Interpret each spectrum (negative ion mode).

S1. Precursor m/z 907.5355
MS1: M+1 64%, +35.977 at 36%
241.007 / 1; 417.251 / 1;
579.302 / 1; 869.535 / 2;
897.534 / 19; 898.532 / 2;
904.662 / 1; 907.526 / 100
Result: Tentative composition C49H80O13P-. Retention 3.3 min.

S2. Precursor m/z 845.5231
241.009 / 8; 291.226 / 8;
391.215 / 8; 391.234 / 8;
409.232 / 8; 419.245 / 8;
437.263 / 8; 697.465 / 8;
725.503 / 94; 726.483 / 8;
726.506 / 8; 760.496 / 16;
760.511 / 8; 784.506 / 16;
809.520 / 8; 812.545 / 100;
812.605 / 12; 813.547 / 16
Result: Tentative composition C44H78O13P-. This scan alone may not settle the call. Retention 3.3 min.

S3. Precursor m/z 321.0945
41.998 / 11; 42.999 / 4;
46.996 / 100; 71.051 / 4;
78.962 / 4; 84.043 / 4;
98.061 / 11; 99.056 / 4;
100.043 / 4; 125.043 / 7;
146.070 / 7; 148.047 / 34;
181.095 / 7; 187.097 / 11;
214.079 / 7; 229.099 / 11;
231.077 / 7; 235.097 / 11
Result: Likely CSCCC(NC(=O)C(CCSC)NC(C)=O)C(=O)O or a close isomer (C12H22N2O4S2, [M-H]-). Likely class: Carboxylic acids and derivatives. Estimated probability 0.72. Retention 3.2 min.
Candidates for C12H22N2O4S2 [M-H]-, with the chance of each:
0.72 CSCCC(NC(=O)C(CCSC)NC(C)=O)C(=O)O
0.28 not listed
Assigned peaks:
m/z 41.998 CNO-
m/z 46.996 CH3S-
m/z 98.061 C5H8NO-
m/z 125.043 C7H9S- (loss of C5H12N2O4S)
m/z 187.097 C9H15O4- (loss of C3H6N2S2)

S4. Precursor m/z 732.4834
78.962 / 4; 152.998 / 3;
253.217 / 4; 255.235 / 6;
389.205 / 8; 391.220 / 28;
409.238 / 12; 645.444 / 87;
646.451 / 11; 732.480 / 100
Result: Ion formula C38H71NO10P-; adduct and structure open. Retention 3.3 min.

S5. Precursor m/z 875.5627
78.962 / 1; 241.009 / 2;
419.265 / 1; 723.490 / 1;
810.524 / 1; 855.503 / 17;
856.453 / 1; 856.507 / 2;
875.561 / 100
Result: Tentative composition C46H84O13P-. Retention 3.3 min.

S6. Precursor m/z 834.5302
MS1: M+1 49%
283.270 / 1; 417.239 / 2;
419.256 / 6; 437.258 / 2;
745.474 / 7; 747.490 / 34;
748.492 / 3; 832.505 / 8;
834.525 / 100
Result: Ion formula C46H77NO10P-; adduct and structure open. Retention 3.2 min.

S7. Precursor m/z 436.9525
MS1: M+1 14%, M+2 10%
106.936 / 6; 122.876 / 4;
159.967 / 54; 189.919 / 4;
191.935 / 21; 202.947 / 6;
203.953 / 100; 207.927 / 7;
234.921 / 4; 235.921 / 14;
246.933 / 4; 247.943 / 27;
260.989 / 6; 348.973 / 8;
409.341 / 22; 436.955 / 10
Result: Reads as inorganic or metal-containing ion. Estimated probability 0.80. Retention 3.2 min.

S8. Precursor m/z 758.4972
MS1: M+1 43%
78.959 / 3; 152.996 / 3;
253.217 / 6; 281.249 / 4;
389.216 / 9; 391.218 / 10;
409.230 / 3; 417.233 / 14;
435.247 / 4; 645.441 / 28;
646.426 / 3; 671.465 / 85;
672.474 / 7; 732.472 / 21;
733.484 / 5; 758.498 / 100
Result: A weak lead: PS 34:2, C40H74NO10P, [M-H]-. This scan alone may not settle the call. Estimated probability 0.69. Retention 3.3 min.
Assigned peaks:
m/z 253.217 C16H29O2-
m/z 281.249 C18H33O2-
m/z 671.465 C37H68O8P- (loss of C3H5NO2)
m/z 758.498 C40H73NO10P- precursor

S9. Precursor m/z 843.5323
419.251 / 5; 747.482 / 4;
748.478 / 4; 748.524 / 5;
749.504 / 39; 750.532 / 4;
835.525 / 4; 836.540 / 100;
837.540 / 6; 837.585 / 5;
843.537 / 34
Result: Tentative composition C45H80O12P-. This ion alone may not settle the call. Much of the strong signal is not assigned to this ion. Retention 3.3 min.

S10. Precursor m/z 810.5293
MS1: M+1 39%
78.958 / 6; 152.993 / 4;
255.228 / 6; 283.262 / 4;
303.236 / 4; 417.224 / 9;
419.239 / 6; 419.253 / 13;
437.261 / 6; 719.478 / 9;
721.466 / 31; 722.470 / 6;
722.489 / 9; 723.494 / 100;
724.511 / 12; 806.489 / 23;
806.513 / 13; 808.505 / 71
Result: Ion C44H77NO10P-, likely [M-H]- of C44H78NO10P; structure open. Likely class: Glycerophospholipids. Estimated probability 0.75. Retention 3.2 min.
Assigned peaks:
m/z 78.958 O3P-
m/z 283.262 C18H35O2-
m/z 723.494 C41H72O8P- (loss of C3H5NO2)

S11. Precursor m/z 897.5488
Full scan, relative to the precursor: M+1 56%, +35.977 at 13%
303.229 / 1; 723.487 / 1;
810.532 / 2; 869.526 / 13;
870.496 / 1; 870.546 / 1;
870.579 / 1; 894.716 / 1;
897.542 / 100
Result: Tentative composition C46H83NaO13P-. This ion alone may not settle the call. Retention 3.3 min.

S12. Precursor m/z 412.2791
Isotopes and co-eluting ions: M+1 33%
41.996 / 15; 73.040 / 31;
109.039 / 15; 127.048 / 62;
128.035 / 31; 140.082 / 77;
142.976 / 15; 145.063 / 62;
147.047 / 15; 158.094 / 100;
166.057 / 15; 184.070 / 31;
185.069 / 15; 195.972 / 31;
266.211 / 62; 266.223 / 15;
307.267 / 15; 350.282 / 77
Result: Neutral losses: C6H10O4 to 266.223. Small ions: 128.035 C5H6NO3-, 73.040 C2H5N2O-. Retention 3.3 min.

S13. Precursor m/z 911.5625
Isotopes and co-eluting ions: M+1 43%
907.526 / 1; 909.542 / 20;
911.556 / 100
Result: A weak lead: PI 40:6, C49H83O13P, [M-H]-. The selected precursor is its M+2 isotope peak. Estimated probability 0.55. Retention 3.3 min.

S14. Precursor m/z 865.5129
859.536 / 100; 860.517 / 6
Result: Tentative composition C43H78O15P-. This ion alone may not settle the call. Much of the strong signal is not assigned to this ion. Retention 3.3 min.

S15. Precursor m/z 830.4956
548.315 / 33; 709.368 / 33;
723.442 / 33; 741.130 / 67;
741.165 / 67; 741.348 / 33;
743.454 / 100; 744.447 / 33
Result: Tentative composition C44H74NNaO10P-. This ion alone may not settle the call. The spectrum may be mixed. Retention 3.3 min.

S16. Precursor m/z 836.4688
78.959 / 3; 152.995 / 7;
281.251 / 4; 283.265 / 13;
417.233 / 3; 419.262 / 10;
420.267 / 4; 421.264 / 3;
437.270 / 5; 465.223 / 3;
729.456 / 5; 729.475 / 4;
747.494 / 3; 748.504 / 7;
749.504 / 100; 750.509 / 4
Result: Tentative composition C44H71NO12P-. Retention 3.3 min.

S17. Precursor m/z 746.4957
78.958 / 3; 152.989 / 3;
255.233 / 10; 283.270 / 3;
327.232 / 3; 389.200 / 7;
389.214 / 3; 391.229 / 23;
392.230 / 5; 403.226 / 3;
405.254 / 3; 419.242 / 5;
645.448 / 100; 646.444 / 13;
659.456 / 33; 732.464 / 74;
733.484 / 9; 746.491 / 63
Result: Probably PS 33:1, C39H74NO10P, as [M-H]-. Estimated probability 0.75. Retention 3.3 min.
Assigned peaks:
m/z 255.233 C16H31O2-
m/z 391.229 C26H31O3-
m/z 419.242 C17H40O9P-
m/z 645.448 C35H66O8P- (loss of C4H7NO2)
m/z 646.444 C34H65NO8P- (loss of C5H8O2)
m/z 746.491 C39H73NO10P- precursor

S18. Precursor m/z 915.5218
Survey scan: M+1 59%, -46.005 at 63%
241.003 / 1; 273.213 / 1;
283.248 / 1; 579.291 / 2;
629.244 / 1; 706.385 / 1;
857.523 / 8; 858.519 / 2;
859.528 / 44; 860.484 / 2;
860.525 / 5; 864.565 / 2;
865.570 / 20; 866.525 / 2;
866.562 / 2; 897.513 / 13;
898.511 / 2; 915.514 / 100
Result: Tentative composition C45H81NaO15P-. This ion alone may not settle the call. Estimated probability 0.69. Retention 3.3 min.
Assigned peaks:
m/z 897.513 C45H79NaO14P- (loss of H2O)
m/z 915.514 C45H81NaO15P- precursor

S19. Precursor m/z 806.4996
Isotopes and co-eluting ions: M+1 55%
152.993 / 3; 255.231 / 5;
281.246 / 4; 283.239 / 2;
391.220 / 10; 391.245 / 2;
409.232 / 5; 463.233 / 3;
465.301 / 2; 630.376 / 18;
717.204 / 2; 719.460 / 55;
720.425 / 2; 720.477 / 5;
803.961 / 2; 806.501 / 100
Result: Ion formula C44H73NO10P-; adduct and structure open. Retention 3.2 min.

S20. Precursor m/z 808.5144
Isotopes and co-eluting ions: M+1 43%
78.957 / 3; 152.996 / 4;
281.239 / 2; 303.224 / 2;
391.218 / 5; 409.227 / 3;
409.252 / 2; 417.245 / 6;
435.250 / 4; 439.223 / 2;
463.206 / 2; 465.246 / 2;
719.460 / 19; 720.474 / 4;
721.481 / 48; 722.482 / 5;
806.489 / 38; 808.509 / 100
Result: Ion C44H75NO10P-, likely [M-H]- of C44H76NO10P; structure open. Retention 3.2 min.

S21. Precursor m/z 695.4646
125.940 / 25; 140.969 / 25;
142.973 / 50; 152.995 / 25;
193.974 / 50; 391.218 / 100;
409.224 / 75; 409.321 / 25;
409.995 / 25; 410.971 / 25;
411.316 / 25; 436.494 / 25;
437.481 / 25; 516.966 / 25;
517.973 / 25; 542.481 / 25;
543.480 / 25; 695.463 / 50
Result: Tentative composition C39H68O8P-. The spectrum may be mixed. Retention 3.3 min.

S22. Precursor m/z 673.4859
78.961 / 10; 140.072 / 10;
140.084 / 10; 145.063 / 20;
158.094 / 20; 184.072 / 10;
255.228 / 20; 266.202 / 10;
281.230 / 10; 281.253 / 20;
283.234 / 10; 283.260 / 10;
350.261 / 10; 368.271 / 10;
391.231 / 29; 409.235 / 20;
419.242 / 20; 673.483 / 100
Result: Tentative composition C37H70O8P-. This scan alone may not settle the call. Retention 3.3 min.

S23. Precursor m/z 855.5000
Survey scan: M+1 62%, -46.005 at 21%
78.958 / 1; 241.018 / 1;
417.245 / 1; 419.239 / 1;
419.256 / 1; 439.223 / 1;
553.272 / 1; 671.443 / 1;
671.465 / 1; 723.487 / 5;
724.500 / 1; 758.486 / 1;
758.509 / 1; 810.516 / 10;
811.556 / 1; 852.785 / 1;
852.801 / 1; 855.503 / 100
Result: Tentative composition C45H76O13P-. Retention 3.3 min.

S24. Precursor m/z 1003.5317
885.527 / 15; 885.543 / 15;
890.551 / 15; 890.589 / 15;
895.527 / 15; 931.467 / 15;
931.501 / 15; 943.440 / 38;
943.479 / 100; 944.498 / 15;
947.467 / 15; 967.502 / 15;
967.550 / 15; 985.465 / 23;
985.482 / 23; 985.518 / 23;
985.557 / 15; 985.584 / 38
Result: No confident match or formula. The spectrum may be mixed. Retention 3.3 min.

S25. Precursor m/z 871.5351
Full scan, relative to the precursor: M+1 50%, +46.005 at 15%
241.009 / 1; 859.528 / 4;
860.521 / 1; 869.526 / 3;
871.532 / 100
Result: Tentative composition C46H80O13P-. This scan alone may not settle the call. Retention 3.3 min.

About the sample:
Organism or sample type: Homo sapiens
MS platform: ABI Sciex 6600 TripleTOF
Preparation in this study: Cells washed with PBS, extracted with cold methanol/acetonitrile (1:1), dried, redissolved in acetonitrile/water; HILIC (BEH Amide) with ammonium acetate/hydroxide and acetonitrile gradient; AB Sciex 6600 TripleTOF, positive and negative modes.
Sample metadata: strain: PLC/PRF/5 (PLC) hepatocellular carcinoma cell line; material: Cultured cells; genotype: wild type; chromatography: HILIC; ACQUITY UPLC BEH Amide (100 x 2.1mm,1.7um)
Title: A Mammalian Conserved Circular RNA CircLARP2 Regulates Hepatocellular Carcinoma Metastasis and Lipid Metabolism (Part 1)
